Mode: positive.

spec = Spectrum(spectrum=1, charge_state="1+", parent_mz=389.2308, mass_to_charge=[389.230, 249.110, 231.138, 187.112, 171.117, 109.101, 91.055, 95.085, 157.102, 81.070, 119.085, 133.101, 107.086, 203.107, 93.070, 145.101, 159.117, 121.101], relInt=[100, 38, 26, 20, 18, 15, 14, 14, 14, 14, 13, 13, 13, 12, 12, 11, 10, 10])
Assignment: By mass alone: 171.117 C13H15+, 159.117 C12H15+, 157.102 C12H13+, 145.101 C11H13+, 133.101 C10H13+, 121.101 C9H13+, 119.085 C9H11+, 109.101 C8H13+, 107.086 C8H11+, 95.085 C7H11+, 93.070 C7H9+, 91.055 C7H7+, 81.070 C6H9+. Possible markers: 91.055 (benzyl or tropylium). No confident formula. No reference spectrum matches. It comes off at 10.7 min.

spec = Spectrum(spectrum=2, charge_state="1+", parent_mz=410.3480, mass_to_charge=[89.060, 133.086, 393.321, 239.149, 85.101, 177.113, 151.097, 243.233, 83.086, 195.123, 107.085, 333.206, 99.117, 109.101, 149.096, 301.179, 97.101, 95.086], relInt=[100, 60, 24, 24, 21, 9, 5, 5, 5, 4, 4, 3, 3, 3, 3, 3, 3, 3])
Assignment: Tentatively 2-[2-[2-[2-(2-undecoxyethoxy)ethoxy]ethoxy]ethoxy]ethanol, CCCCCCCCCCCOCCOCCOCCOCCOCCO or a related isomer (C21H44O6, [M+NH4]+). Likely class: Organooxygen compounds. It comes off at 10.7 min.
Ranked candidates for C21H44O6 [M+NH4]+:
- 2-[2-[2-[2-(2-undecoxyethoxy)ethoxy]ethoxy]ethoxy]ethanol, CCCCCCCCCCCOCCOCCOCCOCCOCCO (64%)
- CC(C)CCCCCCCCOCCOCCOCCOCCOCCO (5%)
- none of these (31%)
Peak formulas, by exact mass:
- m/z 83.086 C6H11+
- m/z 85.101 C6H13+
- m/z 151.097 C6H15O4+
- m/z 195.123 C8H19O5+
- m/z 239.149 C10H23O6+
- m/z 393.321 C21H45O6+

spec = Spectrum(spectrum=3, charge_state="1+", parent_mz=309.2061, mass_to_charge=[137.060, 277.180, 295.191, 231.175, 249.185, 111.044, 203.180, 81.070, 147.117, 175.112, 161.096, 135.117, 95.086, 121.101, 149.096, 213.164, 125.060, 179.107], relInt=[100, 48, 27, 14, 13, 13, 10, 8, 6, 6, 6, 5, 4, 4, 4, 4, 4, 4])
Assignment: C18H29O4+; most likely C18H28O4 as [M+H]+. No structure assigned. It comes off at 10.7 min.
Peak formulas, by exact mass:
- m/z 81.070 C6H9+
- m/z 95.086 C7H11+
- m/z 111.044 C6H7O2+
- m/z 121.101 C9H13+
- m/z 135.117 C10H15+
- m/z 137.060 C8H9O2+
- m/z 147.117 C11H15+
- m/z 149.096 C10H13O+
- m/z 161.096 C11H13O+
- m/z 175.112 C12H15O+
- m/z 203.180 C15H23+
- m/z 213.164 C16H21+
- m/z 231.175 C16H23O+
- m/z 249.185 C16H25O2+
- m/z 277.180 C17H25O3+
- m/z 295.191 C17H27O4+

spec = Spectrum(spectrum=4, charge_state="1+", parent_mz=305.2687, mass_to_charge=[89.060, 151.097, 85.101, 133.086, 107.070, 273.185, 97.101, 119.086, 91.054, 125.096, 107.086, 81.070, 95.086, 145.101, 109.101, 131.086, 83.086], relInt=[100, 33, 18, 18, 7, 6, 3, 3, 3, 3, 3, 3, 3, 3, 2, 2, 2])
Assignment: Tentatively 2-[2-(2-undecoxyethoxy)ethoxy]ethanol, CCCCCCCCCCCOCCOCCOCCO or a related isomer (C17H36O4, [M+H]+). Likely class: Organooxygen compounds. It comes off at 10.7 min.
Ranked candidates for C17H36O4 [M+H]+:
- 2-[2-(2-undecoxyethoxy)ethoxy]ethanol, CCCCCCCCCCCOCCOCCOCCO (69%)
- 2-[2-[2-(8-methyldecoxy)ethoxy]ethoxy]ethanol, CCC(C)CCCCCCCOCCOCCOCCO (3%)
- none of these (28%)
Peak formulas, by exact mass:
- m/z 85.101 C6H13+
- m/z 107.070 C4H11O3+
- m/z 151.097 C6H15O4+

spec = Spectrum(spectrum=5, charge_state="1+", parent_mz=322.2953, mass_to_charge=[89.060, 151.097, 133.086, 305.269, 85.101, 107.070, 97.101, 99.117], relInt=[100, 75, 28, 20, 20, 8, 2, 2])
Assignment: Tentatively 2-[2-(2-undecoxyethoxy)ethoxy]ethanol, CCCCCCCCCCCOCCOCCOCCO or a related isomer (C17H36O4, [M+NH4]+). Likely class: Organooxygen compounds. It comes off at 10.7 min.
Ranked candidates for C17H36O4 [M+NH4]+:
- 2-[2-(2-undecoxyethoxy)ethoxy]ethanol, CCCCCCCCCCCOCCOCCOCCO (69%)
- 2-[2-[2-(9-methyldecoxy)ethoxy]ethoxy]ethanol, CC(C)CCCCCCCCOCCOCCOCCO (7%)
- none of these (24%)
Peak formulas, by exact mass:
- m/z 85.101 C6H13+
- m/z 107.070 C4H11O3+
- m/z 151.097 C6H15O4+
- m/z 305.269 C17H37O4+

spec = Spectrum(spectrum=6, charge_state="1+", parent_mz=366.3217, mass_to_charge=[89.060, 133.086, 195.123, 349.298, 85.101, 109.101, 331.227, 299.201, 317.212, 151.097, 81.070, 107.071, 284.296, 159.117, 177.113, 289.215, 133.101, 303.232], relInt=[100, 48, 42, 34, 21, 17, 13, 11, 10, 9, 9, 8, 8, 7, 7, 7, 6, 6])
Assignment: Tentatively 2-[2-[2-(2-undecoxyethoxy)ethoxy]ethoxy]ethanol, CCCCCCCCCCCOCCOCCOCCOCCO or a related isomer (C19H40O5, [M+NH4]+). Likely class: Organooxygen compounds. It comes off at 10.7 min.
Ranked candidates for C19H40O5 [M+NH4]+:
- 2-[2-[2-(2-undecoxyethoxy)ethoxy]ethoxy]ethanol, CCCCCCCCCCCOCCOCCOCCOCCO (26%)
- none of these (74%)
Peak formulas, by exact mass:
- m/z 81.070 C6H9+
- m/z 85.101 C6H13+
- m/z 107.071 C4H11O3+
- m/z 109.101 C8H13+
- m/z 133.101 C10H13+
- m/z 151.097 C6H15O4+
- m/z 159.117 C12H15+
- m/z 195.123 C8H19O5+
- m/z 284.296 C18H38NO+

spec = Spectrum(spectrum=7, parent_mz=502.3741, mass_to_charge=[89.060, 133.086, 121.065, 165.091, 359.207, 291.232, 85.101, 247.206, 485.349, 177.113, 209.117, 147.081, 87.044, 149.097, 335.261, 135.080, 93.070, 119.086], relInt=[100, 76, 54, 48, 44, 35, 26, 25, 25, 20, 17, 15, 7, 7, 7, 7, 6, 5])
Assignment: Tentatively CCCCCCCCCc1ccc(OCCOCCOCCOCCOCCOCCO)cc1 or a related isomer (C27H48O7, [M+NH4]+). Likely class: Benzene and substituted derivatives. It comes off at 10.7 min.
Ranked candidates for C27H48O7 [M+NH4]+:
- CCCCCCC(C)(C)c1ccc(OCCOCCOCCOCCOCCOCCO)cc1 (21%)
- CCCCCCCCCc1ccc(OCCOCCOCCOCCOCCOCCO)cc1 (14%)
- none of these (65%)
Peak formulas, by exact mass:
- m/z 85.101 C6H13+
- m/z 87.044 C4H7O2+
- m/z 93.070 C7H9+
- m/z 119.086 C9H11+
- m/z 121.065 C8H9O+
- m/z 135.080 C9H11O+
- m/z 147.081 C10H11O+
- m/z 149.097 C10H13O+
- m/z 165.091 C10H13O2+
- m/z 209.117 C12H17O3+
- m/z 247.206 C17H27O+
- m/z 359.207 C18H31O7+
- m/z 485.349 C27H49O7+

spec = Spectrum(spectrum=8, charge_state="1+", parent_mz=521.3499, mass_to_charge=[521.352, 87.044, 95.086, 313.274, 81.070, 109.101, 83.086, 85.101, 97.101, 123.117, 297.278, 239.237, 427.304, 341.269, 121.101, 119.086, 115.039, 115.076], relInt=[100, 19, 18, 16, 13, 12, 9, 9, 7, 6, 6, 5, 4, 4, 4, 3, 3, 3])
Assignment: By mass alone: 123.117 C9H15+, 121.101 C9H13+, 119.086 C9H11+, 115.076 C6H11O2+, 115.039 C5H7O3+, 109.101 C8H13+, 97.101 C7H13+, 95.086 C7H11+, 87.044 C4H7O2+, 85.101 C6H13+, 83.086 C6H11+, 81.070 C6H9+. Formula candidates: C31H45N4O3+, score 0.08. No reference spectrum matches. It comes off at 10.7 min.

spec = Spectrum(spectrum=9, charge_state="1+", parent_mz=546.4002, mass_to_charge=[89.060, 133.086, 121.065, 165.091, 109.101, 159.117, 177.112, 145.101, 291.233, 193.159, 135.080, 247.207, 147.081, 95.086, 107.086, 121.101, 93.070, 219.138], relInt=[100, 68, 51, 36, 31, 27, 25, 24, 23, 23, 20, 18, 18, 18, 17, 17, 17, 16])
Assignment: Tentatively CCCCCCCCCc1ccc(OCCOCCOCCOCCOCCOCCOCCO)cc1 or a related isomer (C29H52O8, [M+NH4]+). It comes off at 10.7 min.
Ranked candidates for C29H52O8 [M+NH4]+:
- CCCCCCCCCc1ccc(OCCOCCOCCOCCOCCOCCOCCO)cc1 (20%)
- CCCCCCC(C)(C)c1ccc(OCCOCCOCCOCCOCCOCCOCCO)cc1 (11%)
- CCCCCCCCCc1ccccc1OCCOCCOCCOCCOCCOCCOCCO (5%)
- CCC(C)CCC(CC)c1ccc(OCCOCCOCCOCCOCCOCCOCCO)cc1 (4%)
- none of these (60%)
Peak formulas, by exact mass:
- m/z 93.070 C7H9+
- m/z 95.086 C7H11+
- m/z 107.086 C8H11+
- m/z 109.101 C8H13+
- m/z 121.065 C8H9O+
- m/z 121.101 C9H13+
- m/z 135.080 C9H11O+
- m/z 145.101 C11H13+
- m/z 147.081 C10H11O+
- m/z 159.117 C12H15+
- m/z 165.091 C10H13O2+
- m/z 193.159 C13H21O+
- m/z 219.138 C14H19O2+
- m/z 247.207 C17H27O+
- m/z 291.233 C19H31O2+

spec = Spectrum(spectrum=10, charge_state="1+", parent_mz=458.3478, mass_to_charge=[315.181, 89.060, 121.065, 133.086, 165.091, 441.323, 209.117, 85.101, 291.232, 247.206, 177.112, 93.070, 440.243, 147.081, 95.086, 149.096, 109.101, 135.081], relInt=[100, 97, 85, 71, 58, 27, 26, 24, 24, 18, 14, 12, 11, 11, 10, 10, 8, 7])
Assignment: Tentatively CCCCCCCCCc1ccc(OCCOCCOCCOCCOCCO)cc1 or a related isomer (C25H44O6, [M+NH4]+). Likely class: Benzene and substituted derivatives. It comes off at 10.8 min.
Ranked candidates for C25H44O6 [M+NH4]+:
- CCCCCCC(C)(C)c1ccc(OCCOCCOCCOCCOCCO)cc1 (28%)
- CCCCCCCCCc1ccc(OCCOCCOCCOCCOCCO)cc1 (14%)
- none of these (58%)
Peak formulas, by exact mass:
- m/z 85.101 C6H13+
- m/z 93.070 C7H9+
- m/z 95.086 C7H11+
- m/z 109.101 C8H13+
- m/z 121.065 C8H9O+
- m/z 135.081 C9H11O+
- m/z 147.081 C10H11O+
- m/z 149.096 C10H13O+
- m/z 165.091 C10H13O2+
- m/z 209.117 C12H17O3+
- m/z 247.206 C17H27O+
- m/z 315.181 C16H27O6+
- m/z 441.323 C25H45O6+

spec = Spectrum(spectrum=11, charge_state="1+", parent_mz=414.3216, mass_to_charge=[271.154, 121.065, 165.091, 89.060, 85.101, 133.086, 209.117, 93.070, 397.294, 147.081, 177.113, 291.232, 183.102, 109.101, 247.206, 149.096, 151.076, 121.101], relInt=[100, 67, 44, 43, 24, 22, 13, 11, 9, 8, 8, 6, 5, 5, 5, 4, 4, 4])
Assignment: C23H44NO5+; most likely C23H40O5 as [M+NH4]+. No structure assigned. It comes off at 10.8 min.
Ranked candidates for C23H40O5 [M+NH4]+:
- CCCCCCC(C)(C)c1ccc(OCCOCCOCCOCCO)cc1 (30%)
- none of these (70%)
Peak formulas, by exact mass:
- m/z 85.101 C6H13+
- m/z 93.070 C7H9+
- m/z 109.101 C8H13+
- m/z 121.065 C8H9O+
- m/z 147.081 C10H11O+
- m/z 149.096 C10H13O+
- m/z 151.076 C9H11O2+
- m/z 165.091 C10H13O2+
- m/z 183.102 C10H15O3+
- m/z 209.117 C12H17O3+
- m/z 271.154 C14H23O5+

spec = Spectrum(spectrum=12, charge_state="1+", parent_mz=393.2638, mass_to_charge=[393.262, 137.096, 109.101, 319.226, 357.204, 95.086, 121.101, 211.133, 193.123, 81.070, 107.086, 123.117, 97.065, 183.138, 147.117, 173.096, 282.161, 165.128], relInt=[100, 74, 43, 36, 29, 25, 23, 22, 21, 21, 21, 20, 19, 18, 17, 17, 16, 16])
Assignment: Formula candidates: C23H37O5+, score 0.80. Assuming C23H37O5+: fragment formulas: 319.226 C20H31O3+, 211.133 C12H19O3+, 193.123 C12H17O2+, 183.138 C11H19O2+, 173.096 C12H13O+, 165.128 C11H17O+, 147.117 C11H15+, 137.096 C9H13O+, 123.117 C9H15+, 121.101 C9H13+, 109.101 C8H13+, 107.086 C8H11+, 97.065 C6H9O+, 95.086 C7H11+, 81.070 C6H9+. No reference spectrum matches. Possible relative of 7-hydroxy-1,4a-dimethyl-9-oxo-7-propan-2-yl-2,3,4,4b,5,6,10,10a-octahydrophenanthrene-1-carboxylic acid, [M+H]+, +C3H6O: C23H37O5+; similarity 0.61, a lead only. It comes off at 10.8 min.

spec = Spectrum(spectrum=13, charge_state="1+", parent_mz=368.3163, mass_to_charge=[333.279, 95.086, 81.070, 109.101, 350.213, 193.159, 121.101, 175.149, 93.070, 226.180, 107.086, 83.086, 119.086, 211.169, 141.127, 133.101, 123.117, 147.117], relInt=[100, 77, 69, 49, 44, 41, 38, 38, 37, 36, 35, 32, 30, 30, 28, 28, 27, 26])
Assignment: A weak lead: FA 20:1 amide of glycine, C22H41NO3, [M+H]+. It comes off at 10.8 min.
Peak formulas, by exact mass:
- m/z 81.070 C6H9+
- m/z 83.086 C6H11+
- m/z 93.070 C7H9+
- m/z 95.086 C7H11+
- m/z 107.086 C8H11+
- m/z 109.101 C8H13+
- m/z 119.086 C9H11+
- m/z 121.101 C9H13+
- m/z 123.117 C9H15+
- m/z 133.101 C10H13+
- m/z 141.127 C9H17O+
- m/z 147.117 C11H15+
- m/z 175.149 C13H19+
- m/z 193.159 C13H21O+
- m/z 211.169 C13H23O2+
- m/z 226.180 C13H24NO2+
- m/z 333.279 C22H37O2+

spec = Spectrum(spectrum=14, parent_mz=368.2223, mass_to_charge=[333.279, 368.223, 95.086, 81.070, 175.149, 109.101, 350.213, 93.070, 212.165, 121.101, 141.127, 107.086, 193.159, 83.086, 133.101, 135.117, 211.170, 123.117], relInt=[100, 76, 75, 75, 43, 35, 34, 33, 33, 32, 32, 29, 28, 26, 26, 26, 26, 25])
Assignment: The ion is C23H30NO3+. It comes off at 10.8 min.
Peak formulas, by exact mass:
- m/z 81.070 C6H9+
- m/z 83.086 C6H11+
- m/z 93.070 C7H9+
- m/z 95.086 C7H11+
- m/z 107.086 C8H11+
- m/z 109.101 C8H13+
- m/z 121.101 C9H13+
- m/z 123.117 C9H15+
- m/z 133.101 C10H13+
- m/z 135.117 C10H15+
- m/z 141.127 C9H17O+
- m/z 175.149 C13H19+
- m/z 193.159 C13H21O+
- m/z 211.170 C13H23O2+
- m/z 212.165 C12H22NO2+
- m/z 350.213 C23H28NO2+
- m/z 368.223 C23H30NO3+ precursor

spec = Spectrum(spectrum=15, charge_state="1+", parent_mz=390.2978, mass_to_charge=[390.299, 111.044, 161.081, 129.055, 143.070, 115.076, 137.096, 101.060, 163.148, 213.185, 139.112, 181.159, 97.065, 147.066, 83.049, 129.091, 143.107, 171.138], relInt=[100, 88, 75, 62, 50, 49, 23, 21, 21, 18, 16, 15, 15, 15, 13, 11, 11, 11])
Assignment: Best ion formula, uncertain: C22H41NNaO3+. This ion alone may not settle the call. It comes off at 10.8 min.
Peak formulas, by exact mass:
- m/z 83.049 C5H7O+
- m/z 97.065 C6H9O+
- m/z 101.060 C5H9O2+
- m/z 111.044 C6H7O2+
- m/z 115.076 C6H11O2+
- m/z 129.055 C6H9O3+
- m/z 129.091 C7H13O2+
- m/z 137.096 C9H13O+
- m/z 139.112 C9H15O+
- m/z 143.070 C7H11O3+
- m/z 143.107 C8H15O2+
- m/z 163.148 C12H19+
- m/z 171.138 C10H19O2+
- m/z 181.159 C12H21O+
- m/z 213.185 C13H25O2+
- m/z 390.299 C22H41NNaO3+ precursor

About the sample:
Source given for the study: environmental samples
Instrument: Q Exactive
Method: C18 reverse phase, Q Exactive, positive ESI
Extract: solid phase extraction (PPL), methanol
Material: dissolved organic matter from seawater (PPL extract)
Data set: Lab ETNP 2017 and 2018
